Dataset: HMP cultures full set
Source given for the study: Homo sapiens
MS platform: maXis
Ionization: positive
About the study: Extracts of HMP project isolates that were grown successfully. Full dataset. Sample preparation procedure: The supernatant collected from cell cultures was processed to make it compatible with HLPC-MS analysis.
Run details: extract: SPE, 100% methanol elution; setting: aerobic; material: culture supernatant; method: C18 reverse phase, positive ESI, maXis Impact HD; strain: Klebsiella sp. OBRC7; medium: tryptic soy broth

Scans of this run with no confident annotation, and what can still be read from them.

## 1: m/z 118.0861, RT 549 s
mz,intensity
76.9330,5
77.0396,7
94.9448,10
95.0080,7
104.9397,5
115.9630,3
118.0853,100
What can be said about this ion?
Best ion formula, uncertain: C5H12NO2+.

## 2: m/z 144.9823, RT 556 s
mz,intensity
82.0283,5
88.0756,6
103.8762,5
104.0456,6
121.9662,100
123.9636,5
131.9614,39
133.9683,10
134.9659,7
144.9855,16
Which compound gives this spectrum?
Reads as inorganic or metal-containing ion. Estimated probability 0.80.

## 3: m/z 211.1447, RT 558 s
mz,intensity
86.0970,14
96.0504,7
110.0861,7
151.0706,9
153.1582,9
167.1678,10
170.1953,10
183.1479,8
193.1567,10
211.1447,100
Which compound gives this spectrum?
C11H19N2O2+; most likely C11H18N2O2 as [M+H]+. No structure assigned.

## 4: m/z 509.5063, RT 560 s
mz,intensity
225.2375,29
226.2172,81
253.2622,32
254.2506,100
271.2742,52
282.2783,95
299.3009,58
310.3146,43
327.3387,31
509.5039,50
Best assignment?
Best ion formula, uncertain: C32H65N2O2+. A better scan would help confirm this.

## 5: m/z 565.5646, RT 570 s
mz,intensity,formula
281.2976,28,
282.2797,98,C18H36NO+
283.2856,19,
299.3080,39,
300.3118,11,
309.3242,32,C20H41N2+
310.3097,100,C20H40NO+
311.3148,48,
327.3350,37,C20H43N2O+
565.5668,55,C36H73N2O2+ precursor
Best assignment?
Likely N-[2-(hexadecanoylamino)ethyl]octadecanamide, CCCCCCCCCCCCCCCCCC(=O)NCCNC(=O)CCCCCCCCCCCCCCC or a close isomer (C36H72N2O2, [M+H]+). Estimated probability 0.71.
Possible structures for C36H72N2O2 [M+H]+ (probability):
- N-[2-(hexadecanoylamino)ethyl]octadecanamide, CCCCCCCCCCCCCCCCCC(=O)NCCNC(=O)CCCCCCCCCCCCCCC (71%)
- other (29%)

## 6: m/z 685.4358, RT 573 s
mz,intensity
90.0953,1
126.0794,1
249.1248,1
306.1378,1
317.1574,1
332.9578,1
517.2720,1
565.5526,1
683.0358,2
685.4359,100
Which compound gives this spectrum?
Best ion formula, uncertain: C42H63NaO4P+. A better scan would help confirm this.

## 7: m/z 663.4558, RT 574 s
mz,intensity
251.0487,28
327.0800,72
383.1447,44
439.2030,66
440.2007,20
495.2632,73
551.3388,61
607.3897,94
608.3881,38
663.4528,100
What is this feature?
Composition C42H64O4P+; not identified further. A better scan would help confirm this.

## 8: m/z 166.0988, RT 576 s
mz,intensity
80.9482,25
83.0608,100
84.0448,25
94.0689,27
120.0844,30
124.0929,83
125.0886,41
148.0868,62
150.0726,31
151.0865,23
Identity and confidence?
Precursor loses H2O to 148.0868. Low-mass fragments fit 84.0448 C4H6NO+, 83.0608 C4H7N2+. Possible markers: 84.0448 (glutamate or glutamine fragment).
